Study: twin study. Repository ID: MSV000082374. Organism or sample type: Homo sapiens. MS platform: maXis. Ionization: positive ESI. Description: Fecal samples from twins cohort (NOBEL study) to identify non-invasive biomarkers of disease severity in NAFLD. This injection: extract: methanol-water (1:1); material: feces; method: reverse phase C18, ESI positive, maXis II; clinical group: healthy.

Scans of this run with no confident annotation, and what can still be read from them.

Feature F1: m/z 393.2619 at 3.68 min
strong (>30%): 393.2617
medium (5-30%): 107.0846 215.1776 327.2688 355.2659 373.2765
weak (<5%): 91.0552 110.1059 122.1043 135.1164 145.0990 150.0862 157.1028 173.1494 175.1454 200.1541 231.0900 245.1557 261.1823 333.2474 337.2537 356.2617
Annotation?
Tentative composition C23H37O5+. This scan alone may not settle the call.

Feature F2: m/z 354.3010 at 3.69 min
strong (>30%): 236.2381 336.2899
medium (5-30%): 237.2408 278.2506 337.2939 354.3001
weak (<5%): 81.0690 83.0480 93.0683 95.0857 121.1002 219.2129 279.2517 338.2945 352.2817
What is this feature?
Ion formula C21H40NO3+; adduct and structure open. This scan alone may not settle the call.

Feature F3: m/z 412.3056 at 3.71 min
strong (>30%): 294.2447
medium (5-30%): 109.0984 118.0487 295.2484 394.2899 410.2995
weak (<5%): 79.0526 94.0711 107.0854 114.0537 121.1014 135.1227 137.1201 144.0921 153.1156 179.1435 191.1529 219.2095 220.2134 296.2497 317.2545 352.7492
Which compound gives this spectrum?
Tentative composition C23H42NO5+.

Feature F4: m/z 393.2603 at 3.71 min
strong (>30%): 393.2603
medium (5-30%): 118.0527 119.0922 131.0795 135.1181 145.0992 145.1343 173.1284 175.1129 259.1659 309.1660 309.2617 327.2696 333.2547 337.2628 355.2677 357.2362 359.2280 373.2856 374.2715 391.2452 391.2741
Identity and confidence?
Losses from the precursor: 2 H2O to 357.2362.

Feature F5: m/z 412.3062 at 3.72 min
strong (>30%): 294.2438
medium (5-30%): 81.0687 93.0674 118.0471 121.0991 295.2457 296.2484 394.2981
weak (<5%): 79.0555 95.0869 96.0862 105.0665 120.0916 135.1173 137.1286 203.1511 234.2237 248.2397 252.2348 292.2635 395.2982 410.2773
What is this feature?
Ion formula C23H42NO5+; adduct and structure open. This scan alone may not settle the call.

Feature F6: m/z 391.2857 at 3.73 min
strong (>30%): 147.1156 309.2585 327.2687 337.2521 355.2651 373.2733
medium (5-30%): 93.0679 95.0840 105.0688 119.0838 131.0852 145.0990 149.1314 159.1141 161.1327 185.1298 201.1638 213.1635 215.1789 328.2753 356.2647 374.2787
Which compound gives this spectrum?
C24H39O4+; most likely C24H38O4 as [M+H]+. No structure assigned. Class: Steroids and steroid derivatives.
Peaks:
  373.2733 = C24H37O3+ loss of H2O
  337.2521 = C24H33O+ loss of 3 H2O
  328.2753 = C23H36O+•
  327.2687 = C23H35O+ loss of CH2O2 + H2O
  309.2585 = C23H33+ loss of CH6O4
  215.1789 = C16H23+
  213.1635 = C16H21+
  201.1638 = C15H21+
  161.1327 = C12H17+
  149.1314 = C11H17+
  147.1156 = C11H15+
  131.0852 = C10H11+
  119.0838 = C9H11+
  105.0688 = C8H9+
  95.0840 = C7H11+
Structure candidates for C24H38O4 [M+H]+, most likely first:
  12-Ketolithocholic acid, CC(CCC(=O)O)C1CCC2C3CCC4CC(O)CCC4(C)C3CC(=O)C12C: 20%
  3beta-Hydroxy-11-oxo-5beta-cholan-24-oic Acid, CC(CCC(=O)O)C1CCC2C3CCC4CC(O)CCC4(C)C3C(=O)CC12C: 6%
  3a,7k-chenodeoxy-cholic-acid, CC(CCC(=O)O)C1CCC2C3C(=O)CC4CC(O)CCC4(C)C3CCC12C: 6%
  7beta-Hydroxy-12-oxo-5beta-cholan-24-oic Acid, CC(CCC(=O)O)C1CCC2C3C(O)CC4CCCCC4(C)C3CC(=O)C12C: 3%
  not listed: 65%

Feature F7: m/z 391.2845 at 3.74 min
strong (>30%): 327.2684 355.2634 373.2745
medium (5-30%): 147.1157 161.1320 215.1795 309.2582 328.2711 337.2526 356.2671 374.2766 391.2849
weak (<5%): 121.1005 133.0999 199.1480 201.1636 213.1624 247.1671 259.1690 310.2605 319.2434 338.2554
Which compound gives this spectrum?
[M+H]+ of C24H38O4; best candidate, uncertain: 12-Ketolithocholic acid, CC(CCC(=O)O)C1CCC2C3CCC4CC(O)CCC4(C)C3CC(=O)C12C.
Peaks:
  391.2849 = C24H39O4+ (precursor)
  373.2745 = C24H37O3+ loss of H2O
  355.2634 = C24H35O2+ loss of 2 H2O
  337.2526 = C24H33O+ loss of 3 H2O
  327.2684 = C23H35O+ loss of CH2O2 + H2O
  309.2582 = C23H33+ loss of CH6O4
  215.1795 = C16H23+
  213.1624 = C16H21+
  201.1636 = C15H21+
  161.1320 = C12H17+
  147.1157 = C11H15+
  121.1005 = C9H13+
Structure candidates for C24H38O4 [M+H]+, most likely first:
  12-Ketolithocholic acid, CC(CCC(=O)O)C1CCC2C3CCC4CC(O)CCC4(C)C3CC(=O)C12C: 59%
  CC(CCC(=O)O)C1CCC2C3CCC4CCCCC4(C)C3C(=O)C(O)C12C: 7%
  3beta-Hydroxy-11-oxo-5beta-cholan-24-oic Acid, CC(CCC(=O)O)C1CCC2C3CCC4CC(O)CCC4(C)C3C(=O)CC12C: 4%
  3a,7k-chenodeoxy-cholic-acid, CC(CCC(=O)O)C1CCC2C3C(=O)CC4CC(O)CCC4(C)C3CCC12C: 4%
  7beta-Hydroxy-12-oxo-5beta-cholan-24-oic Acid, CC(CCC(=O)O)C1CCC2C3C(O)CC4CCCCC4(C)C3CC(=O)C12C: 4%
  not listed: 22%

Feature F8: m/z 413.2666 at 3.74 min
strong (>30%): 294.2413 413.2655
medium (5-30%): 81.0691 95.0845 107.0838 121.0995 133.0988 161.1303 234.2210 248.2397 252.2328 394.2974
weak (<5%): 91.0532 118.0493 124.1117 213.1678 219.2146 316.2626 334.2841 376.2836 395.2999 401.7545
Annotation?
Tentative composition C24H38NaO4+. This scan alone may not settle the call.

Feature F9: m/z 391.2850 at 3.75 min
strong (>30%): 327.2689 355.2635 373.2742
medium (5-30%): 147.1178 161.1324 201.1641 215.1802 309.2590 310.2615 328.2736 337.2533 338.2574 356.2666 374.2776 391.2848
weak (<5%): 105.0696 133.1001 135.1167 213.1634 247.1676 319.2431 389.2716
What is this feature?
[M+H]+ of C24H38O4; best candidate, uncertain: 12-Ketolithocholic acid, CC(CCC(=O)O)C1CCC2C3CCC4CC(O)CCC4(C)C3CC(=O)C12C. Class: Steroids and steroid derivatives.
Peaks:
  391.2848 = C24H39O4+ (precursor)
  373.2742 = C24H37O3+ loss of H2O
  355.2635 = C24H35O2+ loss of 2 H2O
  337.2533 = C24H33O+ loss of 3 H2O
  327.2689 = C23H35O+ loss of CH2O2 + H2O
  247.1676 = C16H23O2+
  201.1641 = C15H21+
  161.1324 = C12H17+
  135.1167 = C10H15+
  133.1001 = C10H13+
  105.0696 = C8H9+
Structure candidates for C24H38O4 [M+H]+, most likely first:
  12-Ketolithocholic acid, CC(CCC(=O)O)C1CCC2C3CCC4CC(O)CCC4(C)C3CC(=O)C12C: 58%
  CC(CCC(=O)O)C1CCC2C3CCC4CCCCC4(C)C3C(=O)C(O)C12C: 7%
  3beta-Hydroxy-11-oxo-5beta-cholan-24-oic Acid, CC(CCC(=O)O)C1CCC2C3CCC4CC(O)CCC4(C)C3C(=O)CC12C: 4%
  3a,7k-chenodeoxy-cholic-acid, CC(CCC(=O)O)C1CCC2C3C(=O)CC4CC(O)CCC4(C)C3CCC12C: 4%
  7beta-Hydroxy-12-oxo-5beta-cholan-24-oic Acid, CC(CCC(=O)O)C1CCC2C3C(O)CC4CCCCC4(C)C3CC(=O)C12C: 4%
  not listed: 23%

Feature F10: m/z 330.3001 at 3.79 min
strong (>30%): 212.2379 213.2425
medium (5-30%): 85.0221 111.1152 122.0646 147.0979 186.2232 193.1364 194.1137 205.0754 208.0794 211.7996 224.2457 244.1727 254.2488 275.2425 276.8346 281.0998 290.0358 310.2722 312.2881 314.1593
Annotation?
Ion formula C19H40NO3+; adduct and structure open. This scan alone may not settle the call.

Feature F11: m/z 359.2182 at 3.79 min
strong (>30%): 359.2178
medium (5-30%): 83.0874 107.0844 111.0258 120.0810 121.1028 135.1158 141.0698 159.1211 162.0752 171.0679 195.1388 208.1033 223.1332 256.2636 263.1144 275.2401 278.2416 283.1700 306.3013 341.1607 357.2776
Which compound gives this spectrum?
Small ions: 141.0698 C11H9+, 135.1158 C10H15+, 120.0810 C8H10N+. Possible markers: 120.0810 (phenylalanine immonium).

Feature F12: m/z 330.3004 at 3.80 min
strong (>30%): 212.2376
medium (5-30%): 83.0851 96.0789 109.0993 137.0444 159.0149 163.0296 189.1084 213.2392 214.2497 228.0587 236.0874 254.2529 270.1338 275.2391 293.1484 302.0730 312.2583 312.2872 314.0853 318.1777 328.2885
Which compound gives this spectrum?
C19H40NO3+; most likely C19H39NO3 as [M+H]+. No structure assigned.
Peaks:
  312.2872 = C19H38NO2+ loss of H2O
  212.2376 = C14H30N+
  83.0851 = C6H11+

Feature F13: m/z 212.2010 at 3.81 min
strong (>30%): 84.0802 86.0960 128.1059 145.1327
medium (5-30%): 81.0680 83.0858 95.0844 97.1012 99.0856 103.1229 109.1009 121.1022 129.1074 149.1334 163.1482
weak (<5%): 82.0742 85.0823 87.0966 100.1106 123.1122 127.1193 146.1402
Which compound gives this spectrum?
C13H26NO+; most likely C13H25NO as [M+H]+. No structure assigned.
Peaks:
  163.1482 = C12H19+ loss of CH7NO
  128.1059 = C7H14NO+ loss of C6H12
  109.1009 = C8H13+
  97.1012 = C7H13+
  95.0844 = C7H11+
  86.0960 = C5H12N+
  84.0802 = C5H10N+
  83.0858 = C6H11+

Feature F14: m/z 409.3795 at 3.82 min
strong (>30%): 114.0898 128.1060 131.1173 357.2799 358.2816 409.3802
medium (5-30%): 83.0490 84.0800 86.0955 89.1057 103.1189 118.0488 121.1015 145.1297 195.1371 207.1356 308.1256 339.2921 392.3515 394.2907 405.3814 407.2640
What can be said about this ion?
Losses from the precursor: NH3 to 392.3515. Small ions: 121.1015 C9H13+, 118.0488 C4H8NO3+, 86.0955 C5H12N+, 84.0800 C5H10N+. Possible markers: 86.0955 (leucine or isoleucine immonium), 84.0800 (lysine or pipecolate immonium).

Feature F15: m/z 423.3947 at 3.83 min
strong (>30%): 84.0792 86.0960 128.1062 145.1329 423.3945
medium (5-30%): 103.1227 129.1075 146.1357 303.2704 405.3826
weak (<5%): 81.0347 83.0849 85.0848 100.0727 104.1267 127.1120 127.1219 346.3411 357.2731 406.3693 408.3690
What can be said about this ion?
Tentative composition C26H51N2O2+.
Peaks:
  423.3945 = C26H51N2O2+ (precursor)
  405.3826 = C26H49N2O+ loss of H2O
  145.1329 = C7H17N2O+
  128.1062 = C7H14NO+
  103.1227 = C5H15N2+
  86.0960 = C5H12N+
